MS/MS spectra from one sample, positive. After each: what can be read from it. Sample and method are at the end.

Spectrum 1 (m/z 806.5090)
152.0072; 64 (C3H3N3NaO3+) / 219.1750; 52 (C15H23O+) / 241.1571; 53 (C15H22NaO+) / 370.1750; 251 (C18H25N3NaO4+) / 588.3431; 169 / 806.5098; 999 (precursor)
What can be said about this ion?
[M+Na]+ of C48H69N3O6; a weak lead is CC(C)Cc1cc(Cn2c(=O)n(Cc3cc(CC(C)C)c(O)c(C(C)(C)C)c3)c(=O)n(Cc3cc(CC(C)C)c(O)c(C(C)(C)C)c3)c2=O)cc(C(C)(C)C)c1O or something close to it. Class: Benzene and substituted derivatives. Eluted at 14.2 min.
Candidates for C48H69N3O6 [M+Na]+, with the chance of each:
- Irganox 3114, CC(C)(C)c1cc(Cn2c(=O)n(Cc3cc(C(C)(C)C)c(O)c(C(C)(C)C)c3)c(=O)n(Cc3cc(C(C)(C)C)c(O)c(C(C)(C)C)c3)c2=O)cc(C(C)(C)C)c1O (30%)
- CC(C)Cc1cc(Cn2c(=O)n(Cc3cc(CC(C)C)c(O)c(C(C)(C)C)c3)c(=O)n(Cc3cc(CC(C)C)c(O)c(C(C)(C)C)c3)c2=O)cc(C(C)(C)C)c1O (3%)
- none of these (67%)

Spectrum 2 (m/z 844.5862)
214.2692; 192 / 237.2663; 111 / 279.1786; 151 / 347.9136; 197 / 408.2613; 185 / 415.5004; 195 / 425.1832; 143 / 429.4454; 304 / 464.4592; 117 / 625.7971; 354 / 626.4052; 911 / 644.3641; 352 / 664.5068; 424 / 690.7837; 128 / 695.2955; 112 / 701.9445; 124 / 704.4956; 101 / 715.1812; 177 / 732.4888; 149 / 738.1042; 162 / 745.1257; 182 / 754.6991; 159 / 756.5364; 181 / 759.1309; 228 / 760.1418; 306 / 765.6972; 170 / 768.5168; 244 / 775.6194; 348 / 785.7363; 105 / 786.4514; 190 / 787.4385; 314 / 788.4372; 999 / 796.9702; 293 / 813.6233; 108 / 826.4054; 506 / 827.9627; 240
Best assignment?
Ion formula probably C49H83NO8P+. Eluted at 14.2 min.

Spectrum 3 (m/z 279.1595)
92.0636; 12 / 101.0803; 16 / 117.9096; 14 / 129.8347; 12 / 149.0237; 999 (C8H5O3+) / 174.0769; 13 / 202.9275; 14 / 258.2997; 15 / 279.1583; 41 (precursor)
Annotation?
Likely formula C16H22O4 ([M+H]+, ion C16H23O4+). Class: Benzene and substituted derivatives. Eluted at 14.2 min.
Candidates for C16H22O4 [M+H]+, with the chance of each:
- Diisobutyl phthalate, CC(C)COC(=O)c1ccccc1C(=O)OCC(C)C (30%)
- Dibutyl phthalate, CCCCOC(=O)c1ccccc1C(=O)OCCCC (8%)
- Octyl hydrogen phthalate, CCCCCCCCOC(=O)c1ccccc1C(=O)O (7%)
- none of these (55%)

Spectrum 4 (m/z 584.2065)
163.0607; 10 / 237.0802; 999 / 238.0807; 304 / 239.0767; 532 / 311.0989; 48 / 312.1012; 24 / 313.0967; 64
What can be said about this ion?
Ranked ion formulas (unconfirmed): C29H34N3O8S+ 0.16. Eluted at 14.3 min.

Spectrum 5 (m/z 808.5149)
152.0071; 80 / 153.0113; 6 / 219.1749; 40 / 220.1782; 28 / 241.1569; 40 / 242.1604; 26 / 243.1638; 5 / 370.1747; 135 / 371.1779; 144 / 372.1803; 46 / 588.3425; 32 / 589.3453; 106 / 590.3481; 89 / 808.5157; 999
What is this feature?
Ion formula probably C48H69N3NaO6+. What was isolated is the M+2 isotope of that ion. Eluted at 14.3 min.

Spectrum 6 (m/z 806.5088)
152.0072; 62 (C3H3N3NaO3+) / 219.1749; 47 (C15H23O+) / 241.1570; 49 (C15H22NaO+) / 370.1749; 230 (C18H25N3NaO4+) / 588.3429; 162 / 806.5098; 999 (precursor)
Identity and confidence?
[M+Na]+ of C48H69N3O6; a weak lead is CC(C)Cc1cc(Cn2c(=O)n(Cc3cc(CC(C)C)c(O)c(C(C)(C)C)c3)c(=O)n(Cc3cc(CC(C)C)c(O)c(C(C)(C)C)c3)c2=O)cc(C(C)(C)C)c1O or something close to it. Class: Benzene and substituted derivatives. Eluted at 14.4 min.
Candidates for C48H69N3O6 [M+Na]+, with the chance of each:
- Irganox 3114, CC(C)(C)c1cc(Cn2c(=O)n(Cc3cc(C(C)(C)C)c(O)c(C(C)(C)C)c3)c(=O)n(Cc3cc(C(C)(C)C)c(O)c(C(C)(C)C)c3)c2=O)cc(C(C)(C)C)c1O (30%)
- CC(C)Cc1cc(Cn2c(=O)n(Cc3cc(CC(C)C)c(O)c(C(C)(C)C)c3)c(=O)n(Cc3cc(CC(C)C)c(O)c(C(C)(C)C)c3)c2=O)cc(C(C)(C)C)c1O (3%)
- none of these (67%)

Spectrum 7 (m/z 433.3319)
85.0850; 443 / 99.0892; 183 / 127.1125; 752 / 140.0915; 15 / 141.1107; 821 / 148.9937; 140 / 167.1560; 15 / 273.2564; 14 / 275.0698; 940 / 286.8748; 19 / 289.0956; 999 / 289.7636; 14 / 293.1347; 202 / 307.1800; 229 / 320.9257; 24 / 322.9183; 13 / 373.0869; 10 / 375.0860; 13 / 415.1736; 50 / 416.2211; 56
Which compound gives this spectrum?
Ion formula probably C27H45O4+. Some main peaks are unassigned, so the spectrum may be mixed. Eluted at 14.5 min.

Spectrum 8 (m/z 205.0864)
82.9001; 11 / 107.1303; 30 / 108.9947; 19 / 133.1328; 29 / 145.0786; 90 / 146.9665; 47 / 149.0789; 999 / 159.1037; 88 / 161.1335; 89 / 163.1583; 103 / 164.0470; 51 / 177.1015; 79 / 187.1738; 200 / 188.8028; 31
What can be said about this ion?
Ion formula probably C12H13O3+. This scan alone may not settle the call. Some main peaks are unassigned, so the spectrum may be mixed. Eluted at 14.6 min.

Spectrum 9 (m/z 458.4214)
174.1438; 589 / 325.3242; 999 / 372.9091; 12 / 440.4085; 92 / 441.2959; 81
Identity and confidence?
The ion is C27H56NO4+. This scan alone may not settle the call. Eluted at 14.6 min.

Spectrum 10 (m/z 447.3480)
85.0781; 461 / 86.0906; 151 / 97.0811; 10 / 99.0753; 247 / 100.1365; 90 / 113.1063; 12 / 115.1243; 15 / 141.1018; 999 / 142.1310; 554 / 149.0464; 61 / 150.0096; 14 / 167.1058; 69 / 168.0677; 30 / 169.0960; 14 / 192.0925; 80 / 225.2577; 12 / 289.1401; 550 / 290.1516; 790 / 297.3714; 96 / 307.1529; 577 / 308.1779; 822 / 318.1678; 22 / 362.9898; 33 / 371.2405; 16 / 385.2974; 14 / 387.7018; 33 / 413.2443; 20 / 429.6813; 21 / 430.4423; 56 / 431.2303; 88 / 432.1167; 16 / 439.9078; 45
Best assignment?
Ion formula probably C28H47O4+. This scan alone may not settle the call. Some main peaks are unassigned, so the spectrum may be mixed. Eluted at 14.6 min.

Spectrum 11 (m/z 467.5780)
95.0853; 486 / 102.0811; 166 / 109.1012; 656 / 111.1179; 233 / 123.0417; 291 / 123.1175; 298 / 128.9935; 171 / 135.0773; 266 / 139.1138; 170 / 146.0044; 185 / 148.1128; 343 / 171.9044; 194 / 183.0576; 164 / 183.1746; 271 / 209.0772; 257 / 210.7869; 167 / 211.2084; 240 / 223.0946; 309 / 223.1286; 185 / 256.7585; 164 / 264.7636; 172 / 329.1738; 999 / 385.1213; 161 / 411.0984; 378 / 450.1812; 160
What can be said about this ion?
By mass alone: 148.1128 C10H14N+, 123.1175 C9H15+, 109.1012 C8H13+, 95.0853 C7H11+. Eluted at 14.6 min.

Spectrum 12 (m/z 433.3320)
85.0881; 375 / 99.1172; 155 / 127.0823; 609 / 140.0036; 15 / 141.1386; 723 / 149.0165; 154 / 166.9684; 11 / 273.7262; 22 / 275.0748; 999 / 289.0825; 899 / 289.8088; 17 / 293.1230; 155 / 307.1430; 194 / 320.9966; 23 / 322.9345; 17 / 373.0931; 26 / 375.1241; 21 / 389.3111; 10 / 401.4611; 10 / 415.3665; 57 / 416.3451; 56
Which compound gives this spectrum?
Ion formula probably C27H45O4+. This scan alone may not settle the call. Some main peaks are unassigned, so the spectrum may be mixed. Eluted at 14.7 min.

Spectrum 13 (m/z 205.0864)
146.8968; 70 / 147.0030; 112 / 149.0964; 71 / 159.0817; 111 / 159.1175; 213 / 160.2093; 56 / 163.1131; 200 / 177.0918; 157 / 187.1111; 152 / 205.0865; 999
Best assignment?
Ion formula probably C12H13O3+. This scan alone may not settle the call. Eluted at 14.7 min.

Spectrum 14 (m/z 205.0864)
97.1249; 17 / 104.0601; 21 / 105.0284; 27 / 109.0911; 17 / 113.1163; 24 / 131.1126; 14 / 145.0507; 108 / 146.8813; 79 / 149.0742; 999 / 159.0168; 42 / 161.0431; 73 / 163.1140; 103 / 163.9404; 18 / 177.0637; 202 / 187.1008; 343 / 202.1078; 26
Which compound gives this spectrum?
Ion formula probably C12H13O3+. This scan alone may not settle the call. Some main peaks are unassigned, so the spectrum may be mixed. Eluted at 14.7 min.

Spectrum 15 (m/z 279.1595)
120.0727; 14 / 135.8688; 14 / 149.0238; 999 (C8H5O3+) / 156.9079; 14
What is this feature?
Likely formula C16H22O4 ([M+H]+, ion C16H23O4+). Class: Benzene and substituted derivatives. Eluted at 14.7 min.
Candidates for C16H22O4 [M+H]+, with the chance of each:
- Dibutyl phthalate, CCCCOC(=O)c1ccccc1C(=O)OCCCC (30%)
- Diisobutyl phthalate, CC(C)COC(=O)c1ccccc1C(=O)OCC(C)C (8%)
- Octyl hydrogen phthalate, CCCCCCCCOC(=O)c1ccccc1C(=O)O (7%)
- none of these (55%)

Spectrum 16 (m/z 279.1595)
91.9646; 14 / 137.0957; 15 / 141.1312; 13 / 149.0238; 999 (C8H5O3+) / 240.0500; 14 / 243.1398; 17 / 261.9799; 14 / 279.1556; 54
Best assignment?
[M+H]+ of C16H22O4; a weak lead is Dibutyl phthalate, CCCCOC(=O)c1ccccc1C(=O)OCCCC or something close to it. Class: Benzene and substituted derivatives. Eluted at 14.9 min.
Candidates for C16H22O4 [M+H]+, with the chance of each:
- Dibutyl phthalate, CCCCOC(=O)c1ccccc1C(=O)OCCCC (52%)
- Diisobutyl phthalate, CC(C)COC(=O)c1ccccc1C(=O)OCC(C)C (5%)
- Octyl hydrogen phthalate, CCCCCCCCOC(=O)c1ccccc1C(=O)O (4%)
- none of these (39%)

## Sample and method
MS platform: LTQ Velos ETD
Run type: pooled QC
Method: lipidomics LC-MS/MS positive mode
Project: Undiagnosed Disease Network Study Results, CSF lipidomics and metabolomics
